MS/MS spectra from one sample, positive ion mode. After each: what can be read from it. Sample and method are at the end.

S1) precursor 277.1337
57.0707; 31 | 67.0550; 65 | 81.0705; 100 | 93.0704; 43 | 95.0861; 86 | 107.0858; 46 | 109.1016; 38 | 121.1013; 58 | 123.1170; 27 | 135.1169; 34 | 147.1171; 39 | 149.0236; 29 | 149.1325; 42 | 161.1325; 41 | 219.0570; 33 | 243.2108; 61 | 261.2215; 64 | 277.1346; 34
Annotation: Fragments with one fitting formula: 161.1325 C12H17+, 149.1325 C11H17+, 147.1171 C11H15+, 135.1169 C10H15+, 123.1170 C9H15+, 121.1013 C9H13+, 109.1016 C8H13+, 107.0858 C8H11+, 95.0861 C7H11+, 93.0704 C7H9+, 81.0705 C6H9+. No confident formula. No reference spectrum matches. Eluted at 5.1 min.

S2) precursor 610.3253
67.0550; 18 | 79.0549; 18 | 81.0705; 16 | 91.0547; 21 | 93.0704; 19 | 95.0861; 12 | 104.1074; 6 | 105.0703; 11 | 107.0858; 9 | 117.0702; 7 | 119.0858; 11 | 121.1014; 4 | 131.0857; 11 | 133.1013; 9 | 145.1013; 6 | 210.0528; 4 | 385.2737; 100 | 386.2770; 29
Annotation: Fragments with one fitting formula: 145.1013 C11H13+, 133.1013 C10H13+, 131.0857 C10H11+, 119.0858 C9H11+, 117.0702 C9H9+, 107.0858 C8H11+, 105.0703 C8H9+, 104.1074 C5H14NO+, 95.0861 C7H11+, 93.0704 C7H9+, 91.0547 C7H7+, 81.0705 C6H9+, 79.0549 C6H7+. Ranked ion formulas (unconfirmed): C28H52NO11S+ (score 0.18, explains 81%). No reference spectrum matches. Eluted at 5.1 min.

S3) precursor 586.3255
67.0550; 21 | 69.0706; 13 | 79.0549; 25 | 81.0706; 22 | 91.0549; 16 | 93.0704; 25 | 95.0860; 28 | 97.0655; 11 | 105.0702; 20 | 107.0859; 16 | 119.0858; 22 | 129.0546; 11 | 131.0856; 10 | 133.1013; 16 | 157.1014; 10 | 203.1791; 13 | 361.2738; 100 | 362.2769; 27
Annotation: Fragments with one fitting formula: 157.1014 C12H13+, 133.1013 C10H13+, 131.0856 C10H11+, 129.0546 C6H9O3+, 119.0858 C9H11+, 107.0859 C8H11+, 105.0702 C8H9+, 97.0655 C6H9O+, 95.0860 C7H11+, 93.0704 C7H9+, 91.0549 C7H7+, 81.0706 C6H9+, 79.0549 C6H7+. No confident formula. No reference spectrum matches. Eluted at 5.1 min.

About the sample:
Species: Homo sapiens
Acquired on: Q Exactive
Study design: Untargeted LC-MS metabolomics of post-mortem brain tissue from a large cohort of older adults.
Material: brain tissue
Project: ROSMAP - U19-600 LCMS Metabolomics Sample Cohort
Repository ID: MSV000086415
